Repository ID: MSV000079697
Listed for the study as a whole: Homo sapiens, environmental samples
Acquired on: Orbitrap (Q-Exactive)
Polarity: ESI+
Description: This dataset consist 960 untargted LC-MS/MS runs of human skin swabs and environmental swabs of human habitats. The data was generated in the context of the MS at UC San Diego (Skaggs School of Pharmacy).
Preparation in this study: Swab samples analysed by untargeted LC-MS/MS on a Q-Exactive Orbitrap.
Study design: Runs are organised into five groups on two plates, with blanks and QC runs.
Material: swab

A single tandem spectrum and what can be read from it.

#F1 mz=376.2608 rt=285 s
main peaks: m/z 376.259 [precursor]
other peaks: m/z 81.070 [C6H9+] / 83.050 [C5H7O+] / 83.086 [C6H11+] / 85.065 [C5H9O+] / 89.060 / 91.055 [C7H7+] / 93.071 / 95.086 [C7H11+] / 97.102 [C7H13+] / 99.044 [C5H7O2+] / 99.081 [C6H11O+] / 107.086 [C8H11+] / 109.065 [C7H9O+] / 109.101 [C8H13+] / 119.086 [C9H11+] / 121.103 / 123.082 / 125.096 [C8H13O+] / 127.112 [C8H15O+] / 133.101 / 135.081 [C9H11O+] / 149.096 [C10H13O+] / 149.133 [C11H17+] / 151.113 / 155.106 [C9H15O2+] / 169.159 [C11H21O+] / 173.119 [C12H15N+•] / 201.148 [C11H21O3+] / 209.131 / 277.216 [C18H29O2+ (C3H5N3O lost)] / 292.201 [C16H26N3O2+ (C5H8O lost)] / 293.190 / 302.186 [C17H24N3O2+ (C4H10O lost)] / 303.189 / 343.216
Interpretation: [M+H]+ of C21H33N3O3; best candidate, uncertain: CC(C)(C)C(=O)Nc1cc(NC(=O)C(C)(C)C)cc(NC(=O)C(C)(C)C)c1. A better scan would help confirm this.
Chance of each structure for C21H33N3O3 [M+H]+: CC(C)(C)C(=O)Nc1cc(NC(=O)C(C)(C)C)cc(NC(=O)C(C)(C)C)c1, p=0.51; N-[3,5-bis(2-methylbutanoylamino)phenyl]-2-methylbutanamide, CCC(C)C(=O)Nc1cc(NC(=O)C(C)CC)cc(NC(=O)C(C)CC)c1, p=0.03; none of these, p=0.46
